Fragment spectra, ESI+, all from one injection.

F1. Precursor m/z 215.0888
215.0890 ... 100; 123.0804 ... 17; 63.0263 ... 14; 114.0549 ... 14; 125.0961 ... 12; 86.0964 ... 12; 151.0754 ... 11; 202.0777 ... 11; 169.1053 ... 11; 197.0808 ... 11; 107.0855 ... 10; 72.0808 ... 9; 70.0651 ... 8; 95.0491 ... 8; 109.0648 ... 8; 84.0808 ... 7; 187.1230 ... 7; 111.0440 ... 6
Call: Fragments with one fitting formula: 84.0808 C5H10N+, 72.0808 C4H10N+, 70.0651 C4H8N+. Possible markers: 84.0808 (lysine or pipecolate immonium), 70.0651 (proline immonium). No confident formula. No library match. Elutes at 1.8 min.

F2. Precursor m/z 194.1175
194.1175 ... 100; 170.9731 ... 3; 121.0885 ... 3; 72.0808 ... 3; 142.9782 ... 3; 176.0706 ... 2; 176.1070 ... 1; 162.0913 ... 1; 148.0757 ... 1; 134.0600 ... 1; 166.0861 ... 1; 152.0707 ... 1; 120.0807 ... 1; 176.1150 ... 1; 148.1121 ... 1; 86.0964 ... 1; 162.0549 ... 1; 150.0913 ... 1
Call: The ion is C11H16NO2+. Elutes at 1.6 min.
Peak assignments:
72.0808: C4H10N+
86.0964: C5H12N+
120.0807: C8H10N+ (loss of C3H6O2)
134.0600: C8H8NO+ (loss of C3H8O)
148.0757: C9H10NO+ (loss of C2H6O)
148.1121: C10H14N+ (loss of CH2O2)
150.0913: C9H12NO+ (loss of C2H4O)
152.0707: C8H10NO2+ (loss of C3H6)
162.0913: C10H12NO+ (loss of CH4O)
166.0861: C9H12NO2+ (loss of C2H4)
176.1070: C11H14NO+ (loss of H2O)
194.1175: C11H16NO2+ (precursor)

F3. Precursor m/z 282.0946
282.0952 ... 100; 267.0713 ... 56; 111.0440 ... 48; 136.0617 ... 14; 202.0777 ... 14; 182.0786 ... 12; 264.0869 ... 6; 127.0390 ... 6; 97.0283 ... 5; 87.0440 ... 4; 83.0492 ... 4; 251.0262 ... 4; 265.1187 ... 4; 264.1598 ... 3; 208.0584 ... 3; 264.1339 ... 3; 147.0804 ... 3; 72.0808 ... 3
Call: Ion C11H17NNaO6+, likely [M+Na]+ of C11H17NO6; structure open. Another ion of the same compound would help confirm this. Elutes at 1.4 min.
Peak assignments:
72.0808: C4H10N+
83.0492: C5H7O+
87.0440: C4H7O2+
97.0283: C5H5O2+
111.0440: C6H7O2+
127.0390: C6H7O3+
147.0804: C10H11O+
182.0786: C7H13NNaO3+
208.0584: C8H11NNaO4+ (loss of C3H6O2)
267.0713: C10H14NNaO6+•
282.0952: C11H17NNaO6+ (precursor)

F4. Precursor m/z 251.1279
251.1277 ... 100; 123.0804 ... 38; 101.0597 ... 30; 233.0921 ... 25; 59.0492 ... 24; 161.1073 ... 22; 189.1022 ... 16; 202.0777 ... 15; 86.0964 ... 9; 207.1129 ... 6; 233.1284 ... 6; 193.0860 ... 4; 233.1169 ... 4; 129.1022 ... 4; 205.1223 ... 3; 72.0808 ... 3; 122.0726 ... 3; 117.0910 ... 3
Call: Precursor loses H2O to 233.1169. Fragments with one fitting formula: 161.1073 C10H13N2+, 129.1022 C6H13N2O+, 117.0910 C6H13O2+, 101.0597 C5H9O2+, 86.0964 C5H12N+, 72.0808 C4H10N+, 59.0492 C3H7O+. Possible markers: 86.0964 (leucine or isoleucine immonium). No confident formula. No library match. Elutes at 1.7 min.

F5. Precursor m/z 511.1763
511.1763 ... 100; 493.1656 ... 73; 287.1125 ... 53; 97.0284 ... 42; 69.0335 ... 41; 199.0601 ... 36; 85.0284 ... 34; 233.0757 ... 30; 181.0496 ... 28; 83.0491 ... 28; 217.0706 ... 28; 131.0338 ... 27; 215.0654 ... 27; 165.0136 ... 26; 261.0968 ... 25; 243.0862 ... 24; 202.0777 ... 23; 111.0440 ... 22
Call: Precursor loses H2O to 493.1656. Fragments with one fitting formula: 131.0338 C5H7O4+, 111.0440 C6H7O2+, 97.0284 C5H5O2+, 85.0284 C4H5O2+, 83.0491 C5H7O+, 69.0335 C4H5O+. Tentative formulas, best first: C21H36O10PS+ 0.10. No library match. Elutes at 1.6 min.

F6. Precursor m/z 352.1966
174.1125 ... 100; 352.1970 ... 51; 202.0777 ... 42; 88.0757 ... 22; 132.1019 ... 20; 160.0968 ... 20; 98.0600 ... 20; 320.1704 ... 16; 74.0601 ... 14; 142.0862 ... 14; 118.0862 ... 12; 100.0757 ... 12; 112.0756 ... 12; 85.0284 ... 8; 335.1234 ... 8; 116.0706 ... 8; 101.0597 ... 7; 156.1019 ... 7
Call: Ion C15H30NO8+, likely [M+H]+ of C15H29NO8; structure open. Elutes at 1.7 min.
Peak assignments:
74.0601: C3H8NO+
85.0284: C4H5O2+
88.0757: C4H10NO+
98.0600: C5H8NO+
100.0757: C5H10NO+
101.0597: C5H9O2+
112.0756: C6H10NO+
116.0706: C5H10NO2+
118.0862: C5H12NO2+
132.1019: C6H14NO2+
142.0862: C7H12NO2+
156.1019: C8H14NO2+
160.0968: C7H14NO3+
174.1125: C8H16NO3+
320.1704: C14H26NO7+ (loss of CH4O)
352.1970: C15H30NO8+ (precursor)

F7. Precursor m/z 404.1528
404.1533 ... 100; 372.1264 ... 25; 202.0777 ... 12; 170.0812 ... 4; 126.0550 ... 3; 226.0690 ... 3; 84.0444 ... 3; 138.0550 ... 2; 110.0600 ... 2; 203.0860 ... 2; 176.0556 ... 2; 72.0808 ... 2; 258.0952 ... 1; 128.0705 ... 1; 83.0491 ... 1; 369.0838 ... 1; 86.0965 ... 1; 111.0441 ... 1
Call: Ion formula probably C15H27NNaO10+. Elutes at 1.3 min.
Peak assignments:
72.0808: C4H10N+
83.0491: C5H7O+
84.0444: C4H6NO+
86.0965: C5H12N+
110.0600: C6H8NO+
111.0441: C6H7O2+
126.0550: C6H8NO2+
128.0705: C6H10NO2+
138.0550: C7H8NO2+
170.0812: C8H12NO3+
176.0556: C6H10NO5+
226.0690: C8H13NNaO5+
258.0952: C9H17NNaO6+
372.1264: C14H23NNaO9+ (loss of CH4O)
404.1533: C15H27NNaO10+ (precursor)

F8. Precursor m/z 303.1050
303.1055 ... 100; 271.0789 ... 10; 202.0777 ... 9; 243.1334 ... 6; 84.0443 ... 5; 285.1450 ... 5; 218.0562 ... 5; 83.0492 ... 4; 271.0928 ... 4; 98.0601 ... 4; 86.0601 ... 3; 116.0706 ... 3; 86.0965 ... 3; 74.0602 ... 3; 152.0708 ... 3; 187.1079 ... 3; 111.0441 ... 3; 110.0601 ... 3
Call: Precursor loses CH4O to 271.0789. Fragments with one fitting formula: 152.0708 C8H10NO2+, 116.0706 C5H10NO2+, 111.0441 C6H7O2+, 110.0601 C6H8NO+, 98.0601 C5H8NO+, 86.0965 C5H12N+, 86.0601 C4H8NO+, 84.0443 C4H6NO+, 83.0492 C5H7O+, 74.0602 C3H8NO+. Possible markers: 86.0965 (leucine or isoleucine immonium), 84.0443 (glutamate or glutamine fragment). No confident formula. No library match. Elutes at 1.5 min.

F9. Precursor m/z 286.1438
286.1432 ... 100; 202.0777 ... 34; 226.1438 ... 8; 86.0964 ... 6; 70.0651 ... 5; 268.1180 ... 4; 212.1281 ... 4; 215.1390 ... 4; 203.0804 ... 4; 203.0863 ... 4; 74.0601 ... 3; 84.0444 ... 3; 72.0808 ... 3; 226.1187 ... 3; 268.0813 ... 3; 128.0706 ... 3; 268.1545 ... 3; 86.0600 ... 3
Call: Ion C17H20NO3+, likely [M+H]+ of C17H19NO3; structure open. Elutes at 1.7 min.
Peak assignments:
70.0651: C4H8N+
72.0808: C4H10N+
74.0601: C3H8NO+
84.0444: C4H6NO+
86.0600: C4H8NO+
86.0964: C5H12N+
128.0706: C6H10NO2+
203.0863: C16H11+ (loss of CH9NO3)
286.1432: C17H20NO3+ (precursor)

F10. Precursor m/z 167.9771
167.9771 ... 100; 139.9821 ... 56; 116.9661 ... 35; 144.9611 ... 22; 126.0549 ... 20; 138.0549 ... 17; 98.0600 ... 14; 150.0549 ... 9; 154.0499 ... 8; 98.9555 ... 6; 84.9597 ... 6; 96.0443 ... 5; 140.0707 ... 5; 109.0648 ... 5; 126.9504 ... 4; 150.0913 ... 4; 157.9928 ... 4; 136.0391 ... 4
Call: Reads as inorganic or metal-containing ion. This scan alone may not settle the call. Elutes at 1.5 min.

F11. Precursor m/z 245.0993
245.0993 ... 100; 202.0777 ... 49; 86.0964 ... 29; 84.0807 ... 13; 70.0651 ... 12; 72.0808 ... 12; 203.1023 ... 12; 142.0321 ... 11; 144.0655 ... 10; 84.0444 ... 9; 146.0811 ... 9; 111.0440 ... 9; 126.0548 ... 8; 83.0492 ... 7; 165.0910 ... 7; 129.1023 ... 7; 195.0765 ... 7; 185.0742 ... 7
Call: Fragments with one fitting formula: 129.1023 C6H13N2O+, 126.0548 C6H8NO2+, 86.0964 C5H12N+, 84.0807 C5H10N+, 84.0444 C4H6NO+, 83.0492 C5H7O+, 72.0808 C4H10N+, 70.0651 C4H8N+. Possible markers: 86.0964 (leucine or isoleucine immonium), 84.0807 (lysine or pipecolate immonium), 84.0444 (glutamate or glutamine fragment). No confident formula. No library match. Elutes at 1.7 min.

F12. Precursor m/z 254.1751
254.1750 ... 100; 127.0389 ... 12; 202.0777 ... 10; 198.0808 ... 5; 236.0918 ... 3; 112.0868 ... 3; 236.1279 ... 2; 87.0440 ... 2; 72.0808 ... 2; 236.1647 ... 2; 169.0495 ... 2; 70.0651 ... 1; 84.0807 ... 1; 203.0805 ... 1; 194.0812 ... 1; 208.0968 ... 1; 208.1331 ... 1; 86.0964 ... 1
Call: Ion formula probably C14H24NO3+. Elutes at 1.7 min.

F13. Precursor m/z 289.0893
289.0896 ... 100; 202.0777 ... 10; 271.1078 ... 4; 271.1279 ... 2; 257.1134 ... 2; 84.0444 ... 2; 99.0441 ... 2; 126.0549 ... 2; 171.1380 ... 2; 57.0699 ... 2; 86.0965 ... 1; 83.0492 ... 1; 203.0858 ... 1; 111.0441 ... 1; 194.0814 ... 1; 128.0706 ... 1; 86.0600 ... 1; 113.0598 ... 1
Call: Fragments with one fitting formula: 128.0706 C6H10NO2+, 126.0549 C6H8NO2+, 113.0598 C6H9O2+, 111.0441 C6H7O2+, 99.0441 C5H7O2+, 86.0965 C5H12N+, 86.0600 C4H8NO+, 84.0444 C4H6NO+, 83.0492 C5H7O+, 57.0699 C4H9+. Possible markers: 84.0444 (glutamate or glutamine fragment). No confident formula. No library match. Elutes at 1.6 min.

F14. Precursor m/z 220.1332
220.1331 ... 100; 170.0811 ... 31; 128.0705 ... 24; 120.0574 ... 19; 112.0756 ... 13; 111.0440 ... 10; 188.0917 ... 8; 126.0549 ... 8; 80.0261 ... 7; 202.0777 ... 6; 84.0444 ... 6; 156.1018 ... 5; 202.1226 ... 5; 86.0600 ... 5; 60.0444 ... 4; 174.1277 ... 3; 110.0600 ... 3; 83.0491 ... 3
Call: Ion C13H18NO2+, likely [M+H]+ of C13H17NO2; structure open. Elutes at 1.7 min.
Peak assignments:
60.0444: C2H6NO+
80.0261: C5H4O+•
83.0491: C5H7O+
84.0444: C4H6NO+
86.0600: C4H8NO+
110.0600: C6H8NO+
111.0440: C6H7O2+
112.0756: C6H10NO+
120.0574: C8H8O+•
126.0549: C6H8NO2+ (loss of C7H10)
128.0705: C6H10NO2+ (loss of C7H8)
156.1018: C8H14NO2+ (loss of C5H4)
174.1277: C12H16N+ (loss of CH2O2)
202.1226: C13H16NO+ (loss of H2O)
220.1331: C13H18NO2+ (precursor)

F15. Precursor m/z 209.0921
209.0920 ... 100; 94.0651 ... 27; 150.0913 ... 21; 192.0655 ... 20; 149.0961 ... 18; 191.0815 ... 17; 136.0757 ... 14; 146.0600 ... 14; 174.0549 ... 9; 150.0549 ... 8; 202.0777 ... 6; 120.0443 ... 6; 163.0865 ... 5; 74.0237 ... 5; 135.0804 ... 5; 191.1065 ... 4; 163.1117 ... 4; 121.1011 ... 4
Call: [M+H]+ of C10H12N2O3; a weak lead is Kynurenine, Nc1ccccc1C(=O)CC(N)C(=O)O or something close to it. Elutes at 1.8 min.
Peak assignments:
74.0237: C2H4NO2+
94.0651: C6H8N+
120.0443: C7H6NO+ (loss of C3H7NO2)
135.0804: C9H11O+ (loss of CH2N2O2)
136.0757: C8H10NO+ (loss of C2H3NO2)
146.0600: C9H8NO+ (loss of CH5NO2)
150.0549: C8H8NO2+ (loss of C2H5NO)
150.0913: C9H12NO+ (loss of CHNO2)
163.0865: C9H11N2O+ (loss of CH2O2)
174.0549: C10H8NO2+ (loss of H2O + NH3)
191.0815: C10H11N2O2+ (loss of H2O)
192.0655: C10H10NO3+ (loss of NH3)
209.0920: C10H13N2O3+ (precursor)
Possible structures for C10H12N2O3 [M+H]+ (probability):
Kynurenine, Nc1ccccc1C(=O)CC(N)C(=O)O, p=31%
other, p=69%

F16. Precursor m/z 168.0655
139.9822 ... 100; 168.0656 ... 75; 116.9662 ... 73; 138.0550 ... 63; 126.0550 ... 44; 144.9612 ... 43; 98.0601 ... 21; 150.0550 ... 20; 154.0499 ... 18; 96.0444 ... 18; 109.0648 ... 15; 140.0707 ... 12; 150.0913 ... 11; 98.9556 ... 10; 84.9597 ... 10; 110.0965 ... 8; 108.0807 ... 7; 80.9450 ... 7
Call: The ion is C8H10NO3+. May be an in-source fragment. Elutes at 1.5 min.

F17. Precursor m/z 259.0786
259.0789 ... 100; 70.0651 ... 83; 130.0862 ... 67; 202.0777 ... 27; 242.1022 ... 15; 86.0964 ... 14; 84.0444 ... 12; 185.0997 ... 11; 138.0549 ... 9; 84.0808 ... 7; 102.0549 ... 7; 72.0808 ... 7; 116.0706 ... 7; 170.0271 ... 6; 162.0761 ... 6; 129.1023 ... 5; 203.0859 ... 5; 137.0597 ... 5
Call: Fragments with one fitting formula: 138.0549 C7H8NO2+, 116.0706 C5H10NO2+, 102.0549 C4H8NO2+, 84.0808 C5H10N+, 84.0444 C4H6NO+, 72.0808 C4H10N+, 70.0651 C4H8N+. Possible markers: 70.0651 (proline immonium). No confident formula. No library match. Elutes at 1.8 min.

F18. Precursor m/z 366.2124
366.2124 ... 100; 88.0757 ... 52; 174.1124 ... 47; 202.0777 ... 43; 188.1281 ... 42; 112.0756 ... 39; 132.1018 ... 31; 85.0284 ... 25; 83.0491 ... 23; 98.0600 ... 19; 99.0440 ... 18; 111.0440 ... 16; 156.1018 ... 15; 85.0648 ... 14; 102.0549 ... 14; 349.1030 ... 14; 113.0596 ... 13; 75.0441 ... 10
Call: Ion C16H32NO8+, likely [M+H]+ of C16H31NO8; structure open. Elutes at 1.6 min.
Peak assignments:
75.0441: C3H7O2+
83.0491: C5H7O+
85.0284: C4H5O2+
85.0648: C5H9O+
88.0757: C4H10NO+
98.0600: C5H8NO+
99.0440: C5H7O2+
102.0549: C4H8NO2+
111.0440: C6H7O2+
112.0756: C6H10NO+
113.0596: C6H9O2+
132.1018: C6H14NO2+
156.1018: C8H14NO2+
174.1124: C8H16NO3+
188.1281: C9H18NO3+
366.2124: C16H32NO8+ (precursor)

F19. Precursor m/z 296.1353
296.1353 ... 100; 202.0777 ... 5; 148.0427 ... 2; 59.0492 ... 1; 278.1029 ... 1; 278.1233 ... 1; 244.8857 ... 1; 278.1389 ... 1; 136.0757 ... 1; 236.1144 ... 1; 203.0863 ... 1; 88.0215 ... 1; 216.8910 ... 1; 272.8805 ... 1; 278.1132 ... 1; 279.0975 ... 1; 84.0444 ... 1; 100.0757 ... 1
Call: Precursor loses C2H4O2 to 236.1144. Fragments with one fitting formula: 136.0757 C8H10NO+, 100.0757 C5H10NO+, 84.0444 C4H6NO+, 59.0492 C3H7O+. Possible markers: 136.0757 (tyrosine immonium). No confident formula. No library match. Elutes at 1.4 min.

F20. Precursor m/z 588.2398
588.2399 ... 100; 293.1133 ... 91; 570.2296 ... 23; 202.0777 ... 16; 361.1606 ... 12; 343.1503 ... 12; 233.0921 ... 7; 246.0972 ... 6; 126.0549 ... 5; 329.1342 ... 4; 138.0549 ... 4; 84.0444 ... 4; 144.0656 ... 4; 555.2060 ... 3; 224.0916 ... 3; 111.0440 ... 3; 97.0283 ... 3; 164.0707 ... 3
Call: Precursor loses H2O to 570.2296. Fragments with one fitting formula: 126.0549 C6H8NO2+. Tentative formulas, best first: C25H38N3O13+ 0.39. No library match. Elutes at 1.8 min.

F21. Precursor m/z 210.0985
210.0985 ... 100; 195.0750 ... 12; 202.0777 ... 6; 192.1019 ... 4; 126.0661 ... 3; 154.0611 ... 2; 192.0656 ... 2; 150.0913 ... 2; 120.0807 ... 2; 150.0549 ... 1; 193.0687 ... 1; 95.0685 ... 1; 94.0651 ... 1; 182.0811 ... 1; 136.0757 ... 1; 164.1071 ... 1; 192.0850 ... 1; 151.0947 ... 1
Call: Ion C8H12N5O2+, likely [M+H]+ of C8H11N5O2; structure open. Elutes at 1.7 min.

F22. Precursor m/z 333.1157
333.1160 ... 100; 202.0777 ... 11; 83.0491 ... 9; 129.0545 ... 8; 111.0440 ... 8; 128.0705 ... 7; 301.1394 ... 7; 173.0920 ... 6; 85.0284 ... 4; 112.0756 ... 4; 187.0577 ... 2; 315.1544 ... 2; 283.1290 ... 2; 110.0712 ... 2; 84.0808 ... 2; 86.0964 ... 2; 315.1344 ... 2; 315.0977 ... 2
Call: Precursor loses C6H10O4 to 187.0577. Fragments with one fitting formula: 173.0920 C7H13N2O3+, 129.0545 C6H9O3+, 128.0705 C6H10NO2+, 112.0756 C6H10NO+, 111.0440 C6H7O2+, 110.0712 C5H8N3+, 86.0964 C5H12N+, 85.0284 C4H5O2+, 84.0808 C5H10N+, 83.0491 C5H7O+. Possible markers: 110.0712 (histidine immonium). No confident formula. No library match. Elutes at 1.6 min.

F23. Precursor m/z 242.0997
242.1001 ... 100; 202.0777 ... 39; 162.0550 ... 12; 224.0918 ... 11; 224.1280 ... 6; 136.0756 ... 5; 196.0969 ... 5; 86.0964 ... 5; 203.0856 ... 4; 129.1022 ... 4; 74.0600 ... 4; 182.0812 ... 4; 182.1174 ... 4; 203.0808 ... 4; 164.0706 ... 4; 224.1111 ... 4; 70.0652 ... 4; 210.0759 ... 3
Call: Ion formula probably C9H17NNaO5+. Another ion of the same compound would help confirm this. Elutes at 1.4 min.

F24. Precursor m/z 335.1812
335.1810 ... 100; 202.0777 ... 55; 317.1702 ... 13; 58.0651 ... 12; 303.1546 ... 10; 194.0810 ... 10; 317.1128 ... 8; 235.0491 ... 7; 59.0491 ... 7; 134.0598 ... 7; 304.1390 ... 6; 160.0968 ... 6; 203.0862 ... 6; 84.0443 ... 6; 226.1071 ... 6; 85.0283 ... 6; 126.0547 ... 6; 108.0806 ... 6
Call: The ion is C14H27N2O7+. Another ion of the same compound would help confirm this. Elutes at 1.4 min.
Peak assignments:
58.0651: C3H8N+
59.0491: C3H7O+
84.0443: C4H6NO+
85.0283: C4H5O2+
108.0806: C7H10N+
126.0547: C6H8NO2+
134.0598: C8H8NO+
160.0968: C7H14NO3+
226.1071: C11H16NO4+
303.1546: C13H23N2O6+ (loss of CH4O)
304.1390: C13H22NO7+ (loss of CH5N)
317.1702: C14H25N2O6+ (loss of H2O)
335.1810: C14H27N2O7+ (precursor)

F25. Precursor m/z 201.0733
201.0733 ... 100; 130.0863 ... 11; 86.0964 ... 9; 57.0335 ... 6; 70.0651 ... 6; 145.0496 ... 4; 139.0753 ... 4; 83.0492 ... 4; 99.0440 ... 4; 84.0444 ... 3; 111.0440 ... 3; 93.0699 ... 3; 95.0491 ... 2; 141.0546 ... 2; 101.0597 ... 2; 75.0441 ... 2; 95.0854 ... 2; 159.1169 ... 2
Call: Fragments with one fitting formula: 145.0496 C6H9O4+, 101.0597 C5H9O2+, 84.0444 C4H6NO+, 75.0441 C3H7O2+, 70.0651 C4H8N+, 57.0335 C3H5O+. Possible markers: 84.0444 (glutamate or glutamine fragment), 70.0651 (proline immonium). No confident formula. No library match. Elutes at 1.4 min.

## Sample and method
MS platform: Orbitrap Exploris 120
Preparation in this study: Positive mode LC-MS/MS on an Orbitrap Exploris 120, data-dependent MS2 acquisition.
Material: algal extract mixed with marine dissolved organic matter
Method: positive mode, MS2, Orbitrap Exploris 120
Title: DOM Interlab LCMS Study - Lab 19
Repository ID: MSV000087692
